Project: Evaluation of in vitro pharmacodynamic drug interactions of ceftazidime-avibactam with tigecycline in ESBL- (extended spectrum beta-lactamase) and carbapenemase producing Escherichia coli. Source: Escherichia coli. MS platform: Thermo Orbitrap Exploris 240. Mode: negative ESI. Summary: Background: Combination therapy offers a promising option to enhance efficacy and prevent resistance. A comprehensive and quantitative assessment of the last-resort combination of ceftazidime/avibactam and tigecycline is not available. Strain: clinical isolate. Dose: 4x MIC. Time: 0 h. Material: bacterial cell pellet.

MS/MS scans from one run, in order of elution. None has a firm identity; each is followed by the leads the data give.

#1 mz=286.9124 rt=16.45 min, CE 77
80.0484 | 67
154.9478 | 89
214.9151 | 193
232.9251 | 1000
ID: Likely inorganic or metal-containing ion. This scan alone may not settle the call. Confidence 0.78.

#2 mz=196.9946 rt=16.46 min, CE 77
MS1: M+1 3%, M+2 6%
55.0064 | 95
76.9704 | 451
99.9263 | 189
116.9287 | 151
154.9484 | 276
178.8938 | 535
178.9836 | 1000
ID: Likely inorganic or metal-containing ion. Confidence 0.80.

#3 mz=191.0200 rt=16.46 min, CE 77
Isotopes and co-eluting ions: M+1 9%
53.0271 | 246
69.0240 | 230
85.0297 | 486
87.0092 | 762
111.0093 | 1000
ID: [M-H]- of C6H8O7; a weak lead is Citric acid, O=C(O)CC(O)(CC(=O)O)C(=O)O or something close to it. Confidence 0.65.
Ranked candidates for C6H8O7 [M-H]-: Citric acid, O=C(O)CC(O)(CC(=O)O)C(=O)O (48%); 2-(dioxiran-3-ylmethyl)-2-hydroxybutanedioic acid, O=C(O)CC(O)(CC1OO1)C(=O)O (11%); 4,5-dehydro-glucuronic acid, O=C(O)C1=C(O)C(O)C(O)C(O)O1 (4%); something else (37%)
Annotated peaks: 111.0093 C5H3O3-; 87.0092 C3H3O3-; 85.0297 C4H5O2-

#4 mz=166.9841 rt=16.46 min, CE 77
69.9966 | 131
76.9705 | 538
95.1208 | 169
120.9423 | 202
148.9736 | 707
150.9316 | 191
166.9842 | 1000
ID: Likely inorganic or metal-containing ion. Confidence 0.80.

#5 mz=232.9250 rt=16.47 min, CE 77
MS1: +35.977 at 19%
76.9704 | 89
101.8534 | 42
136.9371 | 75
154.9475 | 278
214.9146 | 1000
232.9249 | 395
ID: Likely inorganic or metal-containing ion. Confidence 0.80.

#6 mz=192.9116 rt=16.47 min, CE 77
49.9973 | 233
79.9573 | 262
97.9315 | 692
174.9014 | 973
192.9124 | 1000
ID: Likely inorganic or metal-containing ion. Confidence 0.80.

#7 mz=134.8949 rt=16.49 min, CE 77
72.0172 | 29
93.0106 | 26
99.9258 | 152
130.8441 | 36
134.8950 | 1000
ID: Likely inorganic or metal-containing ion. Confidence 0.65.

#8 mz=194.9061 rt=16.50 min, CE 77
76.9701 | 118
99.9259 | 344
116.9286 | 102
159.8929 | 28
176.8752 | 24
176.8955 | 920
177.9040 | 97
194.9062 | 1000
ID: Likely inorganic or metal-containing ion. Confidence 0.80.

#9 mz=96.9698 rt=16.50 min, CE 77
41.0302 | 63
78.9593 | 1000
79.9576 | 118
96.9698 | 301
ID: Ion formula probably CH2ClO3-. Confidence 0.58.
Ranked candidates for CH3ClO3 [M-H]-: chloromethanetriol, OC(O)(O)Cl (37%); something else (63%)
Annotated peaks: 96.9698 precursor; 78.9593 CClO2-

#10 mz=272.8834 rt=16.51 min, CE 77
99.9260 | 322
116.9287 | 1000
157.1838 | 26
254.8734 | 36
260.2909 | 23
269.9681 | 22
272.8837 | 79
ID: Likely inorganic or metal-containing ion. This scan alone may not settle the call. Confidence 0.78.

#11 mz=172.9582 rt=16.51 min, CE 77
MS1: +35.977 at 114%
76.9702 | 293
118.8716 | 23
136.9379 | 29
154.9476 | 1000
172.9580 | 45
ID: Ion formula probably C2H5O5S2-. This ion alone may not settle the call. Confidence 0.80.
Annotated peaks: 172.9580 precursor; 154.9476 C2H3O4S2-; 76.9702 CHO2S-

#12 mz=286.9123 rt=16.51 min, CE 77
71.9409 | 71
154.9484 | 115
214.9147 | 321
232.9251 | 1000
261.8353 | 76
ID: Likely inorganic or metal-containing ion. This scan alone may not settle the call. Confidence 0.78.

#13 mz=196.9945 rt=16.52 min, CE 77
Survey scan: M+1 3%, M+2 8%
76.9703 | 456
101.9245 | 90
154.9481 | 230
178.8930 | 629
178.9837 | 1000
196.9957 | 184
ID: Likely inorganic or metal-containing ion. Confidence 0.80.

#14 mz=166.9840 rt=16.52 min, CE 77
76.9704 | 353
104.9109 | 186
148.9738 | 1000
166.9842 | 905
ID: Ion formula probably C4H7O3S2-. This scan alone may not settle the call. Confidence 0.86.
Annotated peaks: 166.9842 precursor; 148.9738 C4H5O2S2-; 76.9704 CHO2S-

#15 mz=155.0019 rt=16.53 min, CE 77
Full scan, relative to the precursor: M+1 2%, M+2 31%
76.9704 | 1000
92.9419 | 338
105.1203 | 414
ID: Composition C3H7O5S-; not identified further. This scan alone may not settle the call. Confidence 0.92.
Ranked candidates for C3H8O5S [M-H]-: methyl 2,2-dihydroxyethanesulfonate, COS(=O)(=O)CC(O)O (12%); something else (88%)
Annotated peaks: 76.9704 CHO2S-

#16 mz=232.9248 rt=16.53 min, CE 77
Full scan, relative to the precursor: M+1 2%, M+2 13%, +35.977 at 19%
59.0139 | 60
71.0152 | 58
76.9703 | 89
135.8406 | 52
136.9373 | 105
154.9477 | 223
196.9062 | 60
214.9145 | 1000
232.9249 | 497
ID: Likely inorganic or metal-containing ion. Confidence 0.80.
